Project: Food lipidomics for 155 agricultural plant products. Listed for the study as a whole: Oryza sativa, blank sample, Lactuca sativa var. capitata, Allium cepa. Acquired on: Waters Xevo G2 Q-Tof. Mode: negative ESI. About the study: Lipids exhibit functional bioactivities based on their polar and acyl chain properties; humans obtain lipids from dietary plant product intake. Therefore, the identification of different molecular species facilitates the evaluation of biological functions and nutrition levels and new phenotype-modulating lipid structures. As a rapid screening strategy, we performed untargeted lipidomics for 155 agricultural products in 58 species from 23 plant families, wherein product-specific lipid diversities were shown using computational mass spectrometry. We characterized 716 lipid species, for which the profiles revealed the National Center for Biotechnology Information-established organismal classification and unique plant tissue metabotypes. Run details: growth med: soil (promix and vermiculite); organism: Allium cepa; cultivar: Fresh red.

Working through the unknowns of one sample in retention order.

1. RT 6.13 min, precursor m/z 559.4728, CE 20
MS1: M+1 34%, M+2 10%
125.0285 : 0.8
212.2088 : 0.8
261.1723 : 6.3
267.2335 : 0.8
319.2509 : 1.1
431.0012 : 1.3
449.4740 : 0.9
469.2628 : 1.3
473.4766 : 4.0
474.5006 : 2.1
475.4554 : 4.3
476.4769 : 0.8
477.4603 : 2.3
515.4835 : 35.3 (C35H63O2- (loss of CO2))
515.5414 : 0.9
516.4987 : 7.1
517.4722 : 1.6
519.4598 : 1.7
542.4427 : 1.1
559.4676 : 100.0 (C36H63O4- precursor)
Interpretation: Tentative composition C36H63O4-. (p = 0.75)

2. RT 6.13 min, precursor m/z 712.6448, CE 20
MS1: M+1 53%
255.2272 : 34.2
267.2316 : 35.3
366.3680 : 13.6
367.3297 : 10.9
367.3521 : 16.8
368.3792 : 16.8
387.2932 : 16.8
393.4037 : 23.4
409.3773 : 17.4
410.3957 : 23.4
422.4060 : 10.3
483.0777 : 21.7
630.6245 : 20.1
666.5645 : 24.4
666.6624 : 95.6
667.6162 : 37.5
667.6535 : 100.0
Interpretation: Composition C43H86NO6-; not identified further. This scan alone may not settle the call.

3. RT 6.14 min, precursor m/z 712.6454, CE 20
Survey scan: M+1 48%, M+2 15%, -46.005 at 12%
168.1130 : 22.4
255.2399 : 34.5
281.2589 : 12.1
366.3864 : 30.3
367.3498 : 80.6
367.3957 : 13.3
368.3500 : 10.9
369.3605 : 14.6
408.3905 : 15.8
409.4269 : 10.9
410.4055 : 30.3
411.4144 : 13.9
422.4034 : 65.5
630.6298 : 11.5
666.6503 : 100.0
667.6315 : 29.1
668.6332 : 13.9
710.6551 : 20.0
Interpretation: Composition C43H86NO6-; not identified further.

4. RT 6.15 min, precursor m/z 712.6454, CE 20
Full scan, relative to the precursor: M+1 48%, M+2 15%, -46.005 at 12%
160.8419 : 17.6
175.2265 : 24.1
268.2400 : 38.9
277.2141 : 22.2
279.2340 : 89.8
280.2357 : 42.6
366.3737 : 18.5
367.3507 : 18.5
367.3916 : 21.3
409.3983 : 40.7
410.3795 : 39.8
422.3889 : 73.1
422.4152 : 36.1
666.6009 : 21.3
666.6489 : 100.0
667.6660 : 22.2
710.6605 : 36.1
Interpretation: Tentative composition C43H86NO6-.

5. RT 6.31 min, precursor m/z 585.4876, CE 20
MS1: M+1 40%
133.0300 : 10.3 (C8H5O2-)
175.0443 : 1.6
177.0084 : 1.7
177.0236 : 6.6
261.1162 : 1.2
275.1134 : 3.8
344.2797 : 3.4
345.2049 : 1.6
373.2358 : 2.0
387.2346 : 6.4
415.2809 : 2.3
472.3597 : 1.4
479.4847 : 13.7
484.1375 : 2.8
527.4076 : 1.5
570.4670 : 54.7 (C37H62O4-•)
570.6414 : 2.9
571.4735 : 31.1 (C37H63O4- (loss of CH2))
571.6346 : 2.6
572.4719 : 4.2
585.4899 : 100.0 (C38H65O4- precursor)
Interpretation: [M-H]- of C38H66O4; a weak lead is octacosyl (E)-3-(4-hydroxy-3-methoxyphenyl)prop-2-enoate, CCCCCCCCCCCCCCCCCCCCCCCCCCCCOC(=O)C=Cc1ccc(O)c(OC)c1 or something close to it. (p = 0.50).
Ranked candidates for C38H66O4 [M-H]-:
50% octacosyl (E)-3-(4-hydroxy-3-methoxyphenyl)prop-2-enoate, CCCCCCCCCCCCCCCCCCCCCCCCCCCCOC(=O)C=Cc1ccc(O)c(OC)c1
3% Erythrinasinate A, CCCCCCCCCCCCCCCCCCCCCCCCCCCCOC(=O)C=Cc1ccc(OC)c(O)c1
47% not listed

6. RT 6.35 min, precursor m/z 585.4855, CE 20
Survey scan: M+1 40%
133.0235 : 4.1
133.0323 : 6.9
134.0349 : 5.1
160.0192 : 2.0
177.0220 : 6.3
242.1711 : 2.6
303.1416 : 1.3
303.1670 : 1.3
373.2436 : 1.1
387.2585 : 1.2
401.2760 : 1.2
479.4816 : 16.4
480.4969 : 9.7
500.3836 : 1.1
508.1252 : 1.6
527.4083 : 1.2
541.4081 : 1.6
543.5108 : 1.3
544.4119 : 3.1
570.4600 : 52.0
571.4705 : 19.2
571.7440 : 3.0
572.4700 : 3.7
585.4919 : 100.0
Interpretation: Composition C38H65O4-; not identified further. This scan alone may not settle the call.

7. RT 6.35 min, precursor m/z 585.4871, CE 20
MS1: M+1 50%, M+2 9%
120.0456 : 3.0
133.0297 : 11.1 (C8H5O2-)
134.0406 : 3.6
148.0547 : 5.4
153.0930 : 1.7
175.0383 : 2.8
177.0211 : 7.7
178.0228 : 2.6
190.0965 : 1.6
247.0986 : 4.3 (C14H15O4-)
261.1126 : 2.2
289.1414 : 2.0
332.1996 : 1.5
359.2263 : 2.0
373.2336 : 1.6
387.2691 : 1.7
401.2632 : 2.7
457.3303 : 2.7
479.4798 : 19.0
480.4944 : 9.7
485.3665 : 2.7
541.4231 : 2.4
570.4618 : 72.5 (C37H62O4-•)
571.4665 : 25.6
572.4679 : 2.5
585.4871 : 100.0 (C38H65O4- precursor)
Interpretation: C38H65O4-; most likely C38H66O4 as [M-H]-. No structure assigned. Likely class: Cinnamic acids and derivatives. This scan alone may not settle the call. (p = 0.92).
Ranked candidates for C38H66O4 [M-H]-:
48% octacosyl (E)-3-(4-hydroxy-3-methoxyphenyl)prop-2-enoate, CCCCCCCCCCCCCCCCCCCCCCCCCCCCOC(=O)C=Cc1ccc(O)c(OC)c1
3% Erythrinasinate A, CCCCCCCCCCCCCCCCCCCCCCCCCCCCOC(=O)C=Cc1ccc(OC)c(O)c1
49% not listed

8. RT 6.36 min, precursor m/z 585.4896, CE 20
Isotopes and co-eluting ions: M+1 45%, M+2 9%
133.0302 : 17.4 (C8H5O2-)
147.0464 : 1.7
162.0323 : 2.0
177.0131 : 2.7
177.0260 : 3.3
178.0265 : 1.6
205.0403 : 1.8
261.1855 : 2.4
283.8104 : 2.0
303.1574 : 2.6
317.1860 : 3.2
345.2160 : 3.9
359.2238 : 3.8 (C22H31O4-)
373.2432 : 4.3
415.2890 : 2.1
429.3311 : 1.7
443.3204 : 1.7
479.4830 : 36.2
480.4888 : 13.0
513.3851 : 2.9
570.4643 : 80.1 (C37H62O4-•)
571.4120 : 2.3
571.4651 : 35.0
572.4536 : 6.1
573.4944 : 2.2
585.4911 : 100.0 (C38H65O4- precursor)
Interpretation: C38H65O4-; most likely C38H66O4 as [M-H]-. No structure assigned. Likely class: Cinnamic acids and derivatives. This scan alone may not settle the call. (p = 0.92).
Ranked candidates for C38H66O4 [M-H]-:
48% octacosyl (E)-3-(4-hydroxy-3-methoxyphenyl)prop-2-enoate, CCCCCCCCCCCCCCCCCCCCCCCCCCCCOC(=O)C=Cc1ccc(O)c(OC)c1
3% Erythrinasinate A, CCCCCCCCCCCCCCCCCCCCCCCCCCCCOC(=O)C=Cc1ccc(OC)c(O)c1
49% not listed

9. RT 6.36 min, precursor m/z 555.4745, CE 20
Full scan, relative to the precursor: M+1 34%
117.0335 : 0.9 (C8H5O-)
118.0419 : 5.8 (C8H6O-•)
119.0501 : 3.4 (C8H7O-)
145.0300 : 15.7 (C9H5O2-)
146.0354 : 1.0
163.0442 : 2.3
290.2255 : 1.8 (C19H30O2-•)
305.0593 : 0.9
476.7096 : 1.5
555.4793 : 100.0 (C37H63O3- precursor)
Interpretation: Likely octacosyl 3-(4-hydroxyphenyl)prop-2-enoate, CCCCCCCCCCCCCCCCCCCCCCCCCCCCOC(=O)C=Cc1ccc(O)cc1 or a close isomer (C37H64O3, [M-H]-). (p = 0.71).
Ranked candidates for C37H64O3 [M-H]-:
71% octacosyl 3-(4-hydroxyphenyl)prop-2-enoate, CCCCCCCCCCCCCCCCCCCCCCCCCCCCOC(=O)C=Cc1ccc(O)cc1
29% not listed

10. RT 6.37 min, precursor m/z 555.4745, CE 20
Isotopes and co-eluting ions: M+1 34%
117.0297 : 1.3
117.0386 : 2.3
118.0439 : 2.8
119.0477 : 5.1
145.0301 : 14.7 (C9H5O2-)
145.0857 : 2.6 (C7H13O3-)
146.0401 : 1.8
162.0359 : 0.6
163.0413 : 2.6
555.4774 : 100.0 (C37H63O3- precursor)
Interpretation: [M-H]- of C37H64O3; a weak lead is octacosyl 3-(4-hydroxyphenyl)prop-2-enoate, CCCCCCCCCCCCCCCCCCCCCCCCCCCCOC(=O)C=Cc1ccc(O)cc1 or something close to it. Likely class: Cinnamic acids and derivatives. This scan alone may not settle the call. (p = 0.64).
Ranked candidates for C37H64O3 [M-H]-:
64% octacosyl 3-(4-hydroxyphenyl)prop-2-enoate, CCCCCCCCCCCCCCCCCCCCCCCCCCCCOC(=O)C=Cc1ccc(O)cc1
36% not listed

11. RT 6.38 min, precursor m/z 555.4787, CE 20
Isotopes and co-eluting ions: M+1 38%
117.0344 : 2.8 (C8H5O-)
118.0419 : 5.1 (C8H6O-•)
119.0502 : 3.7 (C8H7O-)
145.0300 : 18.2 (C9H5O2-)
146.0356 : 4.8
162.0310 : 0.7
163.0414 : 4.9
382.2059 : 0.5
520.2198 : 0.6
555.4780 : 100.0 (C37H63O3- precursor)
Interpretation: Likely octacosyl 3-(4-hydroxyphenyl)prop-2-enoate, CCCCCCCCCCCCCCCCCCCCCCCCCCCCOC(=O)C=Cc1ccc(O)cc1 or a close isomer (C37H64O3, [M-H]-). (p = 0.72).
Ranked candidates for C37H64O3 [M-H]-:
72% octacosyl 3-(4-hydroxyphenyl)prop-2-enoate, CCCCCCCCCCCCCCCCCCCCCCCCCCCCOC(=O)C=Cc1ccc(O)cc1
28% not listed

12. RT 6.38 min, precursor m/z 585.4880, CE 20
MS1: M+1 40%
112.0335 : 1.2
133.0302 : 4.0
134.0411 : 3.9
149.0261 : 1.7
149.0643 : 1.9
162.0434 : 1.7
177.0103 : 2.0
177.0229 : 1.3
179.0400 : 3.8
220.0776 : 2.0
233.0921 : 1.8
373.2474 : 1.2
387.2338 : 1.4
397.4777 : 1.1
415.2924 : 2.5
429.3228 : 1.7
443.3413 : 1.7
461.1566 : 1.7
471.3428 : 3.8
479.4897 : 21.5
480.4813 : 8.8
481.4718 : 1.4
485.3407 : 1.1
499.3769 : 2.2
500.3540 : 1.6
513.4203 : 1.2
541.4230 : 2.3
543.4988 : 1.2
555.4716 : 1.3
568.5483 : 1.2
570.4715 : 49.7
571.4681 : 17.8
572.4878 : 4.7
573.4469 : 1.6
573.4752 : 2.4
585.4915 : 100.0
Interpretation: Tentative composition C38H65O4-.

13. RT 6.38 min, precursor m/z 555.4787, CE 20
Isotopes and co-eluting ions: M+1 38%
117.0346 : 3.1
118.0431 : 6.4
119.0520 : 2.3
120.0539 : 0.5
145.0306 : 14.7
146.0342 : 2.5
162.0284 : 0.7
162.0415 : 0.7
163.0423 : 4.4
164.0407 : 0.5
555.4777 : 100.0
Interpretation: Composition C37H63O3-; not identified further. This scan alone may not settle the call.

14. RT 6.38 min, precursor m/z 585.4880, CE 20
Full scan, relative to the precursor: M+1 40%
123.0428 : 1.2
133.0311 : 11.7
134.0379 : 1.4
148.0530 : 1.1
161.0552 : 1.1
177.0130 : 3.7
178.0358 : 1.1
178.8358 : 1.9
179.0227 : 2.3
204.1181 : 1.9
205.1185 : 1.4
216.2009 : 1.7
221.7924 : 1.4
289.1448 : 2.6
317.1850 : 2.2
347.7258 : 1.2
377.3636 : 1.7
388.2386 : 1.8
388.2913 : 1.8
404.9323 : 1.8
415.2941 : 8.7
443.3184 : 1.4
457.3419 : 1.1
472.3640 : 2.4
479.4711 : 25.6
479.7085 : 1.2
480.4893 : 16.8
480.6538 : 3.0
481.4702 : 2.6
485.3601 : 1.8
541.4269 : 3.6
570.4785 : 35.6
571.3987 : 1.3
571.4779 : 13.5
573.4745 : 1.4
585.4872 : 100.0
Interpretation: Composition C38H65O4-; not identified further. This scan alone may not settle the call.

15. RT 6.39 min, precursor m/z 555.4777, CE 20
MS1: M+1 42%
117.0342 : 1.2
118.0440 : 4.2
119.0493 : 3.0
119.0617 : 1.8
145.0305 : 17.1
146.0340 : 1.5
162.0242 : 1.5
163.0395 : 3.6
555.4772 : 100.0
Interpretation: Composition C37H63O3-; not identified further. This scan alone may not settle the call.
